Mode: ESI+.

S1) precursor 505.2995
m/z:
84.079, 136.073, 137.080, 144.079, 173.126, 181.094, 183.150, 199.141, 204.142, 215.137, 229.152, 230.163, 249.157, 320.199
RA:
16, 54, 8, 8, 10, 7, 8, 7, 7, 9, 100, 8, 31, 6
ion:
C5H10N+, -, -, C10H10N+, C8H17N2O2+, C9H13N2O2+, -, C10H19N2O2+, -, C10H19N2O3+, C11H21N2O3+, C14H20N3+, C14H21N2O2+, -
Annotation?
Best ion formula, uncertain: C26H41N4O6+. This spectrum alone may not be enough to confirm it. (p = 0.55). Observed at 224 s.

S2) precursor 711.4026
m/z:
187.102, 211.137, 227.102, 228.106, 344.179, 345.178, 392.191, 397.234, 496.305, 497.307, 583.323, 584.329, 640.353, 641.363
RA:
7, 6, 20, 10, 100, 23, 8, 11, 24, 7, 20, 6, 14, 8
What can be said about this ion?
Not annotated. Observed at 270 s.

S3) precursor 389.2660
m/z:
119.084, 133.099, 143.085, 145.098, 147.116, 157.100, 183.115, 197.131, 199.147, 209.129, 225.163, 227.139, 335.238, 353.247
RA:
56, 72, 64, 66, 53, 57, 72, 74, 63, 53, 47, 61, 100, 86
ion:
C9H11+, C10H13+, C11H11+, -, C11H15+, C12H13+, C14H15+, C15H17+, C15H19+, C16H17+, C17H21+, -, -, C24H33O2+ (loss of 2 H2O)
Annotation?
Composition C24H37O4+; not identified further. Likely class: Steroids and steroid derivatives. (p = 1.00). Observed at 305 s.

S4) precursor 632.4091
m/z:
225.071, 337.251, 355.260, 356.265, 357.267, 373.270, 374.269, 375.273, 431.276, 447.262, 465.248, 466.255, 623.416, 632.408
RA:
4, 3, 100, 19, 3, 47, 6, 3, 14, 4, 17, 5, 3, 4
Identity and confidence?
Formula candidates: C36H58NO8+, score 0.09. Observed at 328 s.

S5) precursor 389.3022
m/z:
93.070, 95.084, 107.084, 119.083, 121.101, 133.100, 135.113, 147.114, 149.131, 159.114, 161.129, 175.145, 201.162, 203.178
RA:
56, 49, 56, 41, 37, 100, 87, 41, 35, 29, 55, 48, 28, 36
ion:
C7H9+, C7H11+, C8H11+, C9H11+, C9H13+, C10H13+, -, C11H15+, C11H17+, C12H15+, -, C13H19+, C15H21+, C15H23+
What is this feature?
Composition C25H41O3+; not identified further. Likely class: Steroids and steroid derivatives. A better scan would help confirm this. (p = 0.98). Observed at 435 s.
Chance of each structure for C25H42O4 [M+H-H2O]+: Methyl Deoxycholate, COC(=O)CCC(C)C1CCC2C3CCC4CC(O)CCC4(C)C3CC(O)C12C, p=20%; COC1CCC2(C)C(CCC3C2CC(O)C2(C)C(C(C)CCC(=O)O)CCC32)C1, p=3%; not listed, p=77%

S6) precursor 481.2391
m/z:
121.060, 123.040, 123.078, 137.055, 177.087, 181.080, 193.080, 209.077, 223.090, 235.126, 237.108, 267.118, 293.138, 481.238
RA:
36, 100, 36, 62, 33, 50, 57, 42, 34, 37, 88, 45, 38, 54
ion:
C6H10NaO+, C5H8NaO2+, -, C6H10NaO2+, C9H14NaO2+, -, C9H14NaO3+, -, C10H16NaO4+, -, -, -, C16H21O5+, C23H38NaO9+ precursor
What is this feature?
Likely formula C23H38O9 ([M+Na]+, ion C23H38NaO9+). (p = 0.75). Observed at 603 s.

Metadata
Source: Mus musculus
MS platform: maXis
Preparation in this study: Fecal cultures exposed to bile acid conjugates, extracted, and analysed by LC-MS/MS on a Bruker maXis qTOF.
Sample metadata: material: fecal culture; method: LC-MS maXis; treatment: Phe-conjugated bile acid; dose: 50 uM
Dataset: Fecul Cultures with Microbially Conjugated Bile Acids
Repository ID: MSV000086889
